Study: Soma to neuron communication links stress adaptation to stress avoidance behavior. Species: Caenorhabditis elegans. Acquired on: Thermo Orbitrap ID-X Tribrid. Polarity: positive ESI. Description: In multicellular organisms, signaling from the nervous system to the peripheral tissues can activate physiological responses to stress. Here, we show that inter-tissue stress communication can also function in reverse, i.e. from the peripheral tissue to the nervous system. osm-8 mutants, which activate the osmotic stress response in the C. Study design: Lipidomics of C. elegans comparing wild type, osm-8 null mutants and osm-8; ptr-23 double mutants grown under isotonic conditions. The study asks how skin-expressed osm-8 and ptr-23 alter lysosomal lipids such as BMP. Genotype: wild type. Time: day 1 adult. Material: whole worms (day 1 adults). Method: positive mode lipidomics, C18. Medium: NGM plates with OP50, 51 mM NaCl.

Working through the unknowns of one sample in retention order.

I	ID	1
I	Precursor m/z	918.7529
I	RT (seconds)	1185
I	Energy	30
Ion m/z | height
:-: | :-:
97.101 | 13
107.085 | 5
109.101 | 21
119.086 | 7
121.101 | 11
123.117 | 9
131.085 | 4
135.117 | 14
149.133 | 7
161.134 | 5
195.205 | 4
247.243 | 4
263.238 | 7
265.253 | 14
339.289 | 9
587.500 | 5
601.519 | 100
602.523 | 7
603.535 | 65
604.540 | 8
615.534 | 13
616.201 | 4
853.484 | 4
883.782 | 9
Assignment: Tentative composition C59H100NO6+. Estimated probability 0.79. The spectrum may be mixed.

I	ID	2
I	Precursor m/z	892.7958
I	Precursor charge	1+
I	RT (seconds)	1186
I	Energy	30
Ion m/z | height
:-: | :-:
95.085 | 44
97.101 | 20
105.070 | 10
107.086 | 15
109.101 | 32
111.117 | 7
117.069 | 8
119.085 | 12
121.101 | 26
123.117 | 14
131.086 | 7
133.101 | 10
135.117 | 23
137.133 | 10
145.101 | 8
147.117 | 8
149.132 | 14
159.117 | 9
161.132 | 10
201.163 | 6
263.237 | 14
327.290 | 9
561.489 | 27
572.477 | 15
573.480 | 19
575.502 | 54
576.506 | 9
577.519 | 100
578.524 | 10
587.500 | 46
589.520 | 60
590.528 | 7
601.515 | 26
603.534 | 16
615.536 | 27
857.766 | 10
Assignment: Ion C55H106NO7+, likely [M+NH4]+ of C55H102O7; structure open. Class: Glycerolipids. Estimated probability 0.96.

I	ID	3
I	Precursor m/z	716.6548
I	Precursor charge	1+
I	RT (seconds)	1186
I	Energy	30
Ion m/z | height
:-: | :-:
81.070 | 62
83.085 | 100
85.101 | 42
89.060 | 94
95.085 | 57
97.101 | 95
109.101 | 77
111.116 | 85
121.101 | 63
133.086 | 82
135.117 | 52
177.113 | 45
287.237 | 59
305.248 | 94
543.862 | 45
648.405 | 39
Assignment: Tentative composition C46H86NO4+. Estimated probability 0.61.
Chance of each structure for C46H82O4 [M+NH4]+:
- 0.11 CCCCCC=CCC=CCC=CCC=CCCCC(=O)OC(CCCCCCCCCCCCCCCCC)CCCCCCCC(=O)O (in silico)
- 0.04 10-[(Z)-hexacos-15-enoyl]oxyicosa-11,14,17-trienoic acid, CCC=CCC=CCC=CC(CCCCCCCCC(=O)O)OC(=O)CCCCCCCCCCCCCC=CCCCCCCCCCC
- 0.85 other

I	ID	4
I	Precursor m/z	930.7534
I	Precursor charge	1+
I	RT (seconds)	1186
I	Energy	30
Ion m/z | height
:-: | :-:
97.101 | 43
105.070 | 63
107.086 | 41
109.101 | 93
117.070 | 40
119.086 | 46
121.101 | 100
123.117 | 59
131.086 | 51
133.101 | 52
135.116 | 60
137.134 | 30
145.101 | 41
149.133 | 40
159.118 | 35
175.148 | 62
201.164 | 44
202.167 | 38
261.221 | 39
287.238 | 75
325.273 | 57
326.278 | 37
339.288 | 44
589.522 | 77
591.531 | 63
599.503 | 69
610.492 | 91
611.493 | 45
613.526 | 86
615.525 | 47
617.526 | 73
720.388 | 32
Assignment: Tentative composition C60H100NO6+. Estimated probability 0.75.

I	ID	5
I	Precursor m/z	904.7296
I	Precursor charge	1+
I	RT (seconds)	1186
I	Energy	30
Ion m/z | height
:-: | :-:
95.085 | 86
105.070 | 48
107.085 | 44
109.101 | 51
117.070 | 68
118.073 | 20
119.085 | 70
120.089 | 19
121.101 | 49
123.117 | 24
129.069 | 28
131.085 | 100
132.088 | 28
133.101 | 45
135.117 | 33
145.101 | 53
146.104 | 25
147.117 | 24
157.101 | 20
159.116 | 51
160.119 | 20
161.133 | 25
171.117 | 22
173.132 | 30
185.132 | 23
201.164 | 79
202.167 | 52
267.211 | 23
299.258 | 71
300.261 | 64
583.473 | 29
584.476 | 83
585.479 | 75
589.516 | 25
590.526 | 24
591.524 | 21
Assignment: Tentative composition C58H96NO6+. What was isolated is the M+2 isotope of that ion. Estimated probability 0.82.

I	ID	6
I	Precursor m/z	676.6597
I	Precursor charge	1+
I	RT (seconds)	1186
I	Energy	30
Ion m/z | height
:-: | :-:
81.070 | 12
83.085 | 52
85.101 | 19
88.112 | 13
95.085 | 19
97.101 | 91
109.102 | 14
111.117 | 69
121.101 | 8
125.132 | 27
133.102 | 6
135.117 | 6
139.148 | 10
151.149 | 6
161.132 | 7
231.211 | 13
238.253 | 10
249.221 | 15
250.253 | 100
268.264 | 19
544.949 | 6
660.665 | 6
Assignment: Ion C44H86NO3+, likely [M+H]+ of C44H85NO3; structure open. Class: Sphingolipids. Estimated probability 0.94.

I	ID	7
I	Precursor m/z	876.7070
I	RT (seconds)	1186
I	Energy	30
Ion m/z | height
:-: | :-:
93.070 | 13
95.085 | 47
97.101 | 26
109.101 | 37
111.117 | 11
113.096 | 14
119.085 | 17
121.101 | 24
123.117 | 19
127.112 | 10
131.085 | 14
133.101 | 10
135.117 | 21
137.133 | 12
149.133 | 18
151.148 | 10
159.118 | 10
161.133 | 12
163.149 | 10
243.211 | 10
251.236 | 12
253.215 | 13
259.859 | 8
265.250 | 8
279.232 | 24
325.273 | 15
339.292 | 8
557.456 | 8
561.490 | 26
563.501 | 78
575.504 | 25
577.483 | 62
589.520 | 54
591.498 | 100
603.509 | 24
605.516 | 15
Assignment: Tentative composition C56H94NO6+. Estimated probability 0.76. The spectrum may be mixed.

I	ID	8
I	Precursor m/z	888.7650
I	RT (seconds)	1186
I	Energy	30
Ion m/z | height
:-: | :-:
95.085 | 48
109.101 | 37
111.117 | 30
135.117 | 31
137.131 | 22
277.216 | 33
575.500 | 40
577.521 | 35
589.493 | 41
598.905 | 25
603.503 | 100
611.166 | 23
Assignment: Tentative composition C55H102NO7+. This spectrum alone may not be enough to confirm it.

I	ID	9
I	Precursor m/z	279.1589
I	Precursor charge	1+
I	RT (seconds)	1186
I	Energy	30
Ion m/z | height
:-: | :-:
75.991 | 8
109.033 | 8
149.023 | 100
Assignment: Ion C16H23O4+, likely [M+H]+ of C16H22O4; structure open. Class: Benzene and substituted derivatives. Estimated probability 0.73.
Chance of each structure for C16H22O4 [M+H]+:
- 0.26 Dibutyl phthalate, CCCCOC(=O)c1ccccc1C(=O)OCCCC
- 0.04 Octyl hydrogen phthalate, CCCCCCCCOC(=O)c1ccccc1C(=O)O
- 0.04 Diisobutyl phthalate, CC(C)COC(=O)c1ccccc1C(=O)OCC(C)C
- 0.66 other

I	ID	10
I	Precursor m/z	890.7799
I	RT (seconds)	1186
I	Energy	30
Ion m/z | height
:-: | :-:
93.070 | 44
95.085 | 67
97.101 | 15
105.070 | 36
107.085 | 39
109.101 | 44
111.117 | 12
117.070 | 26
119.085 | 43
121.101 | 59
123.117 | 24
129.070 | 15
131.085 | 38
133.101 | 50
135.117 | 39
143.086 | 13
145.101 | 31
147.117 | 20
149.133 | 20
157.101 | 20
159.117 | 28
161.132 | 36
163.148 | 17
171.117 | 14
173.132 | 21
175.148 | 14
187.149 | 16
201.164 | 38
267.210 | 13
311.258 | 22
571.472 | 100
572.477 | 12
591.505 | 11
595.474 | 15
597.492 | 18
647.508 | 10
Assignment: Tentative composition C55H104NO7+. Estimated probability 0.54. The spectrum may be mixed.

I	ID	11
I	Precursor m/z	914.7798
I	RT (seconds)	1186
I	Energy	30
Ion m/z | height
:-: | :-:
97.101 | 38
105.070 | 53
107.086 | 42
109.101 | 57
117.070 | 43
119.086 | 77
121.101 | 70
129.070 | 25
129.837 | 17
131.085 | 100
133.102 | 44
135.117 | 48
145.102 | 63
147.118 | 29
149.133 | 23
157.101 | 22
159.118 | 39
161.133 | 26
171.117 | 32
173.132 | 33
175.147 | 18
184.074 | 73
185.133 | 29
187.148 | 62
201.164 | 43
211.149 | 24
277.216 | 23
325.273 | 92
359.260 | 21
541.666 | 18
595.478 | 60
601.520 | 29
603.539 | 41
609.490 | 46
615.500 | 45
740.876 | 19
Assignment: Fragments with one fitting formula: 131.085 C10H11+, 121.101 C9H13+, 119.086 C9H11+. No formula scored well. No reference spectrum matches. The spectrum may be mixed.

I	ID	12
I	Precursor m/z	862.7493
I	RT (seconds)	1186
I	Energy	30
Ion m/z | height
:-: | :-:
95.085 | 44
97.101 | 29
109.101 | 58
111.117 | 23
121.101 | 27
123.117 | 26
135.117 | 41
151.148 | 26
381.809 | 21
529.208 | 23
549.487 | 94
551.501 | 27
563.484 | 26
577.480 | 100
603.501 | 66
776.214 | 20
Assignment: Tentative composition C53H100NO7+.

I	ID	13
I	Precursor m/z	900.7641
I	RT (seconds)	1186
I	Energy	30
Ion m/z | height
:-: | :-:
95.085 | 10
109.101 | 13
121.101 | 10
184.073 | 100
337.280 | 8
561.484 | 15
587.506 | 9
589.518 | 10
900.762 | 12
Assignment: Fragments with one fitting formula: 121.101 C9H13+, 109.101 C8H13+, 95.085 C7H11+. No formula scored well. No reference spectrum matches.

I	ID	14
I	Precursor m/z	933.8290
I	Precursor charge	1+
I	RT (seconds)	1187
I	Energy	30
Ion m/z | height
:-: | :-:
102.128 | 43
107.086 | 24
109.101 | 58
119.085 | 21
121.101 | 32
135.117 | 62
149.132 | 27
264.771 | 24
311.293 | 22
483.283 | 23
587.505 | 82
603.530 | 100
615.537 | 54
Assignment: Fragments with one fitting formula: 121.101 C9H13+, 109.101 C8H13+, 107.086 C8H11+. No formula scored well. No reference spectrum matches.

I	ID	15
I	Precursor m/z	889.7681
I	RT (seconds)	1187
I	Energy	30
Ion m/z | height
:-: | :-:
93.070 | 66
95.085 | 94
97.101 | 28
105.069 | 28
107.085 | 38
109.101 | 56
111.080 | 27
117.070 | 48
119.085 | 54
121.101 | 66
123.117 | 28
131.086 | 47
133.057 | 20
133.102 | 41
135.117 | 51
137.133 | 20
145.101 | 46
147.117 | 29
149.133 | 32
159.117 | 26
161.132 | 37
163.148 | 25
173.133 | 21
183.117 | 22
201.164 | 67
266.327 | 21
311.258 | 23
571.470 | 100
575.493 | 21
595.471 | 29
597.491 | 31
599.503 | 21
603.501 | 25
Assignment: Fragments with one fitting formula: 121.101 C9H13+, 95.085 C7H11+, 93.070 C7H9+. No formula scored well. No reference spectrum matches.

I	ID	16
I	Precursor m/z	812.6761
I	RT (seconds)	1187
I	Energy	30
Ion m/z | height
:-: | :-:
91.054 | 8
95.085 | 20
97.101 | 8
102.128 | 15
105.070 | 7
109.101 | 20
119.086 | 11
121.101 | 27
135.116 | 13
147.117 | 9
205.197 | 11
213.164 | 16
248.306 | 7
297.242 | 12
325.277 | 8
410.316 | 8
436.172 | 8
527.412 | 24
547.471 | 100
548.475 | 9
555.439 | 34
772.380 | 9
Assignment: Tentative composition C51H90NO6+.
